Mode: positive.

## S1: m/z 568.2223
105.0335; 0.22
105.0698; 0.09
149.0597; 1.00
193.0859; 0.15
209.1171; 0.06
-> Ranked ion formulas (unconfirmed): C23H38NO15+, score 0.73. If right, neutral C23H34O15, [M+NH4]+. Assuming C23H38NO15+: assigned ions: 193.0859 C11H13O3+, 149.0597 C9H9O2+, 105.0335 C7H5O+. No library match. Retention time: 362 s.

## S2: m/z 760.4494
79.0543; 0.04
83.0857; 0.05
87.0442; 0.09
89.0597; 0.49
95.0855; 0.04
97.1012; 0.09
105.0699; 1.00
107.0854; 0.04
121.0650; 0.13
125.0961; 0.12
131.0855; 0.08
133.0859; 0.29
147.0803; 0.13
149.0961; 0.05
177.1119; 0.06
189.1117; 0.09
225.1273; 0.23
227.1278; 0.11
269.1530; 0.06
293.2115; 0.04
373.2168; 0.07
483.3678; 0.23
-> Tentative composition C33H71NNaO14S+. Another ion of the same compound would help confirm this. Estimated probability 0.71. Retention time: 370 s.

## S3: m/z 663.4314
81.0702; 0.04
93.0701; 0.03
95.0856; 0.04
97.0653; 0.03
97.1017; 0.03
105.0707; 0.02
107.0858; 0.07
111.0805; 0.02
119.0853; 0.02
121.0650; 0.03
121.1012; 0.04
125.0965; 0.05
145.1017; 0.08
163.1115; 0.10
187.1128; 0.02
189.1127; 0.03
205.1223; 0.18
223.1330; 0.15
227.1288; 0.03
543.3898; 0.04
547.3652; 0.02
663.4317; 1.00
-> By mass alone: 163.1115 C11H15O+, 145.1017 C11H13+, 125.0965 C8H13O+, 107.0858 C8H11+, 81.0702 C6H9+. No formula scored well. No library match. Retention time: 375 s.

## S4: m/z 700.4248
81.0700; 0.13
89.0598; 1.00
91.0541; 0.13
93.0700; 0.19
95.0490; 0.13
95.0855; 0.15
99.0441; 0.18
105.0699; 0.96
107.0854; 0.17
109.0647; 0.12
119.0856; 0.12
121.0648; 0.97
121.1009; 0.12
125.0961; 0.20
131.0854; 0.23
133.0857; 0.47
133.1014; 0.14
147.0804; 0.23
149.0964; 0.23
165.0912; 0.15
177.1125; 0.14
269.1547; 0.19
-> Ion C36H62NO12+, likely [M+NH4]+ of C36H58O12; structure open. A better scan would help confirm this. Estimated probability 0.82. Retention time: 316 s.

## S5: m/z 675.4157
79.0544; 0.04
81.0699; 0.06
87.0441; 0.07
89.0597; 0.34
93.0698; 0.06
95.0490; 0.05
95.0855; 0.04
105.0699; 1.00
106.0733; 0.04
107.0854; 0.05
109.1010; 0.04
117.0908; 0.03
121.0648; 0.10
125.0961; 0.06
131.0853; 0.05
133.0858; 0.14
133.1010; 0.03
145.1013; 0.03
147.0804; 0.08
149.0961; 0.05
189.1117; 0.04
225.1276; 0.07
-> By mass alone: 133.0858 C6H13O3+, 121.0648 C8H9O+, 105.0699 C8H9+, 89.0597 C4H9O2+, 87.0441 C4H7O2+. Ranked ion formulas (unconfirmed): C31H63O15+, score 0.60. If right, neutral C31H62O15, [M+H]+. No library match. Retention time: 360 s.

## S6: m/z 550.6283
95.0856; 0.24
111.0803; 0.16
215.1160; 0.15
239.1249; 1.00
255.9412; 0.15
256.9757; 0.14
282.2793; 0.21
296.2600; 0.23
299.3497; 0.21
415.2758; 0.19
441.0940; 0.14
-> Tentative composition C38H80N+. Much of the strong signal is not assigned to this ion. Retention time: 507 s.

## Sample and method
Study organism: Homo sapiens
Mass spectrometer: Q Exactive
Study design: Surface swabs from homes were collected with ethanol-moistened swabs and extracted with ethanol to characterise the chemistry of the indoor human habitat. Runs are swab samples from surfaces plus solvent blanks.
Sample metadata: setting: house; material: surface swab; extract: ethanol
Data set: Homechem LCMS data
Accession: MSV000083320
